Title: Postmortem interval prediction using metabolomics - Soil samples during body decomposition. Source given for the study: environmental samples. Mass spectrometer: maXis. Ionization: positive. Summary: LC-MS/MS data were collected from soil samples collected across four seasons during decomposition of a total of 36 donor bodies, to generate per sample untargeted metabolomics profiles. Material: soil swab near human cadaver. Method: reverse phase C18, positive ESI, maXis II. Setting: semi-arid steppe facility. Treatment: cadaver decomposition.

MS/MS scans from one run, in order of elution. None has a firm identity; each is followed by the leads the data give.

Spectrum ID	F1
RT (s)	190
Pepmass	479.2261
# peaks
107.0498 = 999 C7H7O+; 108.0496 = 83; 133.0641 = 177 C9H9O+; 147.0796 = 103 C10H11O+; 149.0591 = 88 C9H9O2+;
161.0952 = 102 C11H13O+; 187.1099 = 416 C13H15O+; 281.1528 = 983 C19H21O2+; 282.1550 = 285; 299.1629 = 432 C19H23O3+;
300.1633 = 83; 305.1525 = 92; 317.1735 = 290 C19H25O4+; 323.1544 = 70
$$$$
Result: [M+H]+ of C25H34O9; a weak lead is OCC1OC(OC(CCc2ccc(O)cc2)CC(O)CCc2ccc(O)cc2)C(O)C(O)C1O or something close to it.
Ranked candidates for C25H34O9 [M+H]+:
  32% OCC1OC(OC(CCc2ccc(O)cc2)CC(O)CCc2ccc(O)cc2)C(O)C(O)C1O
  4% OCC1OC(OC(CCc2ccc(O)cc2)C(O)CCCc2ccc(O)cc2)C(O)C(O)C1O
  64% other

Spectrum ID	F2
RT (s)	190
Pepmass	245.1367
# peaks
91.0539 = 109 C7H7+; 107.0450 = 89; 111.0446 = 87 C6H7O2+; 163.1089 = 237; 173.0918 = 364;
181.1212 = 277 C11H17O2+; 191.1071 = 348 C12H15O2+; 198.1847 = 862; 199.1925 = 101; 209.1184 = 896 C12H17O3+;
210.1197 = 135; 227.1268 = 999 C12H19O4+; 228.1324 = 130; 245.1369 = 616 C12H21O5+ precursor
$$$$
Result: Tentative composition C12H21O5+.

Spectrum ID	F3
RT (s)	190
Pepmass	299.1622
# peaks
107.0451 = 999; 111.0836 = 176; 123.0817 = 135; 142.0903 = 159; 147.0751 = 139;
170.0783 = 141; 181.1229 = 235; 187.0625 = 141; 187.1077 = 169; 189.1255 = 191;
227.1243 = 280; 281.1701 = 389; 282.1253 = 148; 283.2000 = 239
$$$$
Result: Composition C19H23O3+; not identified further. This scan alone may not settle the call. Some main peaks are unassigned, so the spectrum may be mixed.

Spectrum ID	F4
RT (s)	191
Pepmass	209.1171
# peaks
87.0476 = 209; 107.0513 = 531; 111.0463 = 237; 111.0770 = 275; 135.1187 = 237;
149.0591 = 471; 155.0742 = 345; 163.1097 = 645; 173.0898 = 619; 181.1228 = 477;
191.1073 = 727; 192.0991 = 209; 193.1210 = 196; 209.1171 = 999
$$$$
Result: Composition C12H17O3+; not identified further.

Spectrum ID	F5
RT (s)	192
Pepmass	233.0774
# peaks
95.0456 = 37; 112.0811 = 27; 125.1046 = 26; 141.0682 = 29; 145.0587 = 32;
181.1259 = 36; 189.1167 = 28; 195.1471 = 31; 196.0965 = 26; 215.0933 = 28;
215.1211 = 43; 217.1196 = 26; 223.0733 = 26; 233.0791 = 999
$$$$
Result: Tentative composition C11H14NaO4+. Another ion of the same compound would help confirm this.

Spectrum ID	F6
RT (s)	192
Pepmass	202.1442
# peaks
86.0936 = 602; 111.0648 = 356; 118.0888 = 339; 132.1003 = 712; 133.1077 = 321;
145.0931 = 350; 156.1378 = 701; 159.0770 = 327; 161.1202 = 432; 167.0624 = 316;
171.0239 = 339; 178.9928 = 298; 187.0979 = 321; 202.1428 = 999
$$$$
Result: Tentative composition C10H20NO3+.

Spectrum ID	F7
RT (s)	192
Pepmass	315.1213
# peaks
105.0351 = 61 C7H5O+ benzoyl; 107.0508 = 429 C7H7O+; 108.0516 = 55; 133.0654 = 239 C9H9O+; 149.0596 = 999 C9H9O2+;
150.0596 = 75; 177.0810 = 51; 191.1080 = 75 C12H15O2+; 192.1036 = 27; 254.2074 = 23;
271.2026 = 25; 297.1455 = 97; 298.1614 = 35; 315.1231 = 23 C18H19O5+ precursor
$$$$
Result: Likely Diethylene glycol dibenzoate, O=C(OCCOCCOC(=O)c1ccccc1)c1ccccc1 (C18H18O5, [M+H]+).
Ranked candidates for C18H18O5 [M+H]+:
  86% Diethylene glycol dibenzoate, O=C(OCCOCCOC(=O)c1ccccc1)c1ccccc1
  14% other

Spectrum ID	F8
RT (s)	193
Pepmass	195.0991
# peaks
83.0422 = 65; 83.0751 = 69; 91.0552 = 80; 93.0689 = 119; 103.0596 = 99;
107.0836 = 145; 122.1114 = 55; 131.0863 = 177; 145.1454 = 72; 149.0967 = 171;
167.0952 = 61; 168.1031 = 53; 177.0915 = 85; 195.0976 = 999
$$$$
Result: Formula candidates: C11H15O3+, score 0.61. The first would be C11H14O3 as [M+H]+. Assuming C11H15O3+: assigned ions: 177.0915 C11H13O2+, 149.0967 C10H13O+, 131.0863 C10H11+, 107.0836 C8H11+, 93.0689 C7H9+, 91.0552 C7H7+.

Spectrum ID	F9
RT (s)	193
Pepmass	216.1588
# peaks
91.0591 = 79; 100.0760 = 999 C5H10NO+; 101.0673 = 136; 105.0719 = 111; 111.0805 = 79 C7H11O+;
118.0869 = 70 C5H12NO2+; 121.0991 = 61; 163.1109 = 75 C11H15O+; 169.1204 = 48 C10H17O2+; 183.1036 = 50;
197.0932 = 62; 197.1349 = 43; 198.1463 = 257; 216.1595 = 762 C11H22NO3+ precursor
$$$$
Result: Tentative composition C11H22NO3+. The call may need more than this one scan.

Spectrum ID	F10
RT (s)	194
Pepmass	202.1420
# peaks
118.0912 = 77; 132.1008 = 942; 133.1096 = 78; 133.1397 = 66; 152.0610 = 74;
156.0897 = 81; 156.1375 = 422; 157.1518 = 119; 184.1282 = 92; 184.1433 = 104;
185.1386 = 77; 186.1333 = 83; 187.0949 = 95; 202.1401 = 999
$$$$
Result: Losses from the precursor: CH2O2 to 156.1375. Formula candidates: C10H20NO3+, score 0.78. The first would be C10H19NO3 as [M+H]+. Assuming C10H20NO3+: fragment formulas: 156.1375 C9H18NO+, 132.1008 C6H14NO2+.

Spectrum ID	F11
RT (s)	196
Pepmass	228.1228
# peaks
100.9941 = 18; 105.0339 = 236 C7H5O+ benzoyl; 106.0402 = 19; 149.0598 = 999 C9H9O2+; 150.0205 = 13;
150.0639 = 86; 160.9948 = 25; 163.0184 = 12; 179.0062 = 18; 197.0081 = 30;
211.0299 = 19; 211.0959 = 828 C11H15O4+; 212.0986 = 81; 215.0240 = 82
$$$$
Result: Likely 2-(2-Hydroxyethoxy)ethyl benzoate, O=C(OCCOCCO)c1ccccc1 (C11H14O4, [M+NH4]+).
Ranked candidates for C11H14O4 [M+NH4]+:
  79% 2-(2-Hydroxyethoxy)ethyl benzoate, O=C(OCCOCCO)c1ccccc1
  21% other

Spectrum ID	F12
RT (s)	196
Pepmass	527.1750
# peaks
153.0561 = 27; 155.0708 = 22; 181.0488 = 999 C9H9O4+; 182.0526 = 121; 185.0793 = 288 C9H13O4+;
186.0867 = 32; 199.0585 = 165 C9H11O5+; 233.0769 = 21; 275.0953 = 23; 325.0868 = 66;
343.0356 = 22; 343.1029 = 148 C15H19O9+; 344.0988 = 25; 525.2888 = 19
$$$$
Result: [M+H]+ of C24H30O13; a weak lead is COc1cc(C(=O)OCC2OC(Oc3cc(OC)c(OC)c(OC)c3)C(O)C(O)C2O)cc(OC)c1O or something close to it.
Ranked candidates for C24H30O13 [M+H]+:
  12% COc1cc(C(=O)OCC2OC(Oc3cc(OC)c(OC)c(OC)c3)C(O)C(O)C2O)cc(OC)c1O
  4% COc1cc(OC)c(OC2OC(COC(=O)c3cc(OC)c(O)c(OC)c3)C(O)C(O)C2O)c(OC)c1 (in silico)
  84% other

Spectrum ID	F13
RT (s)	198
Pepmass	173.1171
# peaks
93.0743 = 60; 95.0773 = 56; 103.0350 = 33; 105.0283 = 43; 109.1006 = 497 C8H13+;
111.0781 = 40; 115.0750 = 35 C6H11O2+; 119.0556 = 38; 130.1220 = 37; 137.0922 = 94;
146.9772 = 56; 155.1081 = 93 C9H15O2+; 156.1131 = 44; 173.1157 = 999 C9H17O3+ precursor
$$$$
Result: Ion C9H17O3+, likely [M+H]+ of C9H16O3; structure open. This scan alone may not settle the call.

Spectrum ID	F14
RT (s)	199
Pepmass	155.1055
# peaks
81.0716 = 33; 83.0887 = 46; 91.0563 = 25; 93.0692 = 30; 95.0751 = 51;
95.0887 = 136; 99.0826 = 33; 105.0255 = 26; 109.1014 = 999 C8H13+; 110.1048 = 40;
111.0820 = 88 C7H11O+; 119.0874 = 110; 137.0945 = 81 C9H13O+; 155.1067 = 116 C9H15O2+ precursor
$$$$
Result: Ion C9H15O2+, likely [M+H]+ of C9H14O2; structure open. This scan alone may not settle the call.

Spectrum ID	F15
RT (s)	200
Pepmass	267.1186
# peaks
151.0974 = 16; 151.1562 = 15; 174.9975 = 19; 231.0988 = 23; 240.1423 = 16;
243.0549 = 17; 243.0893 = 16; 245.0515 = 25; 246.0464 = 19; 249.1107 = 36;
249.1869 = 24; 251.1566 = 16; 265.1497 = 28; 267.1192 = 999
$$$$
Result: Tentative composition C12H20NaO5+. Another ion of the same compound would help confirm this.

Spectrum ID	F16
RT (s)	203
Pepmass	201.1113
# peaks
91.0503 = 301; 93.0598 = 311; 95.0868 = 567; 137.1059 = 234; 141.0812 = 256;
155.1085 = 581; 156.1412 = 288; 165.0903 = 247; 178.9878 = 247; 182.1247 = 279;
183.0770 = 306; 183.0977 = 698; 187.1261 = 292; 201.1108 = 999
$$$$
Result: Tentative composition C10H17O4+.

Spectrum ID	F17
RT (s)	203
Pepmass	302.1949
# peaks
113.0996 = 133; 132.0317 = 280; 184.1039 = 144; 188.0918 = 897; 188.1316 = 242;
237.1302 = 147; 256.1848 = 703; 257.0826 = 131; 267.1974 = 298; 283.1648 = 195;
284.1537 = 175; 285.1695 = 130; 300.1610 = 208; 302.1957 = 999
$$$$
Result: Tentative composition C15H28NO5+. This scan alone may not settle the call.

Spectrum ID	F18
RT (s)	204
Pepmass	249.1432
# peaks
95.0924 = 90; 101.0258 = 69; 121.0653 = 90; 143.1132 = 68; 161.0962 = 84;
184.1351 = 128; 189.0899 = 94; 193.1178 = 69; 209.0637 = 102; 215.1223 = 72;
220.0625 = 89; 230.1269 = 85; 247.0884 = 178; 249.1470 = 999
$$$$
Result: Tentative composition C13H22NaO3+. Another ion of the same compound would help confirm this.

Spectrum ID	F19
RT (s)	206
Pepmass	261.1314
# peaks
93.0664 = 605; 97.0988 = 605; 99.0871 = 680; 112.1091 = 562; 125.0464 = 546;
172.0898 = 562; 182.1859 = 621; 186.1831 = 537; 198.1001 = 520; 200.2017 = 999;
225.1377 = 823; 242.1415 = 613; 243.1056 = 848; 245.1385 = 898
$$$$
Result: Tentative composition C12H21O6+. Another ion of the same compound would help confirm this.

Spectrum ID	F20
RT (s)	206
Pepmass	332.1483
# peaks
106.0386 = 54; 120.0854 = 52; 149.0587 = 999 C9H9O2+; 150.0674 = 173; 151.0930 = 60;
185.1349 = 66; 201.0887 = 58 C13H13O2+; 202.0731 = 78 C8H12NO5+; 226.1449 = 57; 285.1956 = 65;
295.2005 = 60; 313.1913 = 59; 315.1260 = 81 C18H19O5+; 330.2326 = 99
$$$$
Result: Tentative composition C18H22NO5+.

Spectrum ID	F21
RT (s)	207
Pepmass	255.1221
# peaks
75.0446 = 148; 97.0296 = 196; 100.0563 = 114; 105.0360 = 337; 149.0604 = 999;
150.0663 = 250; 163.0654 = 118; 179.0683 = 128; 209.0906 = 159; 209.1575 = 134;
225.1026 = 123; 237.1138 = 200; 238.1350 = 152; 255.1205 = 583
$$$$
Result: Composition C13H19O5+; not identified further. This scan alone may not settle the call.

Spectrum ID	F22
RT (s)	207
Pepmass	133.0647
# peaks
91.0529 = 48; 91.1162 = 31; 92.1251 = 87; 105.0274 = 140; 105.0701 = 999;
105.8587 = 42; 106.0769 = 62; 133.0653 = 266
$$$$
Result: Losses from the precursor: CO to 105.0701. Formula candidates: C9H9O+, score 0.80. Assuming C9H9O+: fragment formulas: 105.0701 C8H9+, 91.0529 C7H7+.

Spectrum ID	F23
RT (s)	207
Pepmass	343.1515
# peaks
105.0307 = 176; 163.0745 = 999 C10H11O2+; 164.0562 = 39; 164.0766 = 106; 167.1080 = 68 C10H15O2+;
177.1160 = 39; 226.1254 = 38; 247.1641 = 50; 285.1016 = 38; 307.1659 = 50;
325.1956 = 42; 341.1208 = 47; 341.1999 = 55; 341.2447 = 98
$$$$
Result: [M+H]+ of C20H22O5; best candidate, uncertain: Di(propylene glycol) dibenzoate, CC(COCC(C)OC(=O)c1ccccc1)OC(=O)c1ccccc1.
Ranked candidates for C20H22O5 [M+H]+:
  63% Di(propylene glycol) dibenzoate, CC(COCC(C)OC(=O)c1ccccc1)OC(=O)c1ccccc1
  8% 2-(2-benzoyloxypropoxy)propyl benzoate, CC(COC(=O)c1ccccc1)OCC(C)OC(=O)c1ccccc1
  5% 3-(3-benzoyloxypropoxy)propyl benzoate, O=C(OCCCOCCCOC(=O)c1ccccc1)c1ccccc1
  24% other

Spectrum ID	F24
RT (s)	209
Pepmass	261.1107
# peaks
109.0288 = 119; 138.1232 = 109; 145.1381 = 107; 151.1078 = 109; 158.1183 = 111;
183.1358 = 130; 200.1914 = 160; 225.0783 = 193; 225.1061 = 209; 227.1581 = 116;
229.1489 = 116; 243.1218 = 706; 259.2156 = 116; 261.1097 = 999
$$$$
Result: Tentative composition C13H18NaO4+. Another ion of the same compound would help confirm this.

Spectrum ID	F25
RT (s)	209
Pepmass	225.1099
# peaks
99.0090 = 122 C4H3O3+; 105.0693 = 63; 107.0510 = 51 C7H7O+; 109.0264 = 64 C4H6NaO2+; 111.0798 = 51;
119.0852 = 54 C9H11+; 133.1016 = 231 C10H13+; 151.1093 = 91 C8H16NaO+; 161.0946 = 214 C9H14NaO+; 179.1043 = 364 C9H16NaO2+;
189.0909 = 239; 197.1166 = 84 C9H18NaO3+; 207.0969 = 157 C10H16NaO3+; 225.1104 = 999 C10H18NaO4+ precursor
$$$$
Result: Ion C10H18NaO4+, likely [M+Na]+ of C10H18O4; structure open. Another ion of the same compound would help confirm this.

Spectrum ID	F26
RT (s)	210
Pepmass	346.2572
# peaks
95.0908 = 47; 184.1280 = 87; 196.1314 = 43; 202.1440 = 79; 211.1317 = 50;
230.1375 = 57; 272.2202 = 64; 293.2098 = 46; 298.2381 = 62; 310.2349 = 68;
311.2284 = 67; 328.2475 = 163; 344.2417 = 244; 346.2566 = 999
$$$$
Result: Losses from the precursor: H2O to 328.2475, 2 H2O to 310.2349.

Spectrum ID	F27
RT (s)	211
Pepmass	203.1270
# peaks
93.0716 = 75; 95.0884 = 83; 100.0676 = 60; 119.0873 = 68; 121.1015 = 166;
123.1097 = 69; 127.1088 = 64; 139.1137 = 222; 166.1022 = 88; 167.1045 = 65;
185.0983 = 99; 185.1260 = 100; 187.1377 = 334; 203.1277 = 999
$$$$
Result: Ion C10H19O4+, likely [M+H]+ of C10H18O4; structure open.

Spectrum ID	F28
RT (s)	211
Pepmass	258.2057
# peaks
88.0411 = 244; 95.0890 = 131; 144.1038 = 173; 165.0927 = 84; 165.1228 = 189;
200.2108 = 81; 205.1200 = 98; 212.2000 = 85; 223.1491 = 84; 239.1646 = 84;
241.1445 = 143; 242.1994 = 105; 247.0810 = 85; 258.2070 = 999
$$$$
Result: Tentative composition C14H28NO3+.

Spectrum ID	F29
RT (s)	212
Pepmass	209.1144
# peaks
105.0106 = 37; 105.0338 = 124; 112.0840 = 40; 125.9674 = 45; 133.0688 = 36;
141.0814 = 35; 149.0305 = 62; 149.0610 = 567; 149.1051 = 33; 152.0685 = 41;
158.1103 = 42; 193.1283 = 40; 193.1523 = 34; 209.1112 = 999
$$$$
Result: Formula candidates: C12H17O3+, score 0.08.
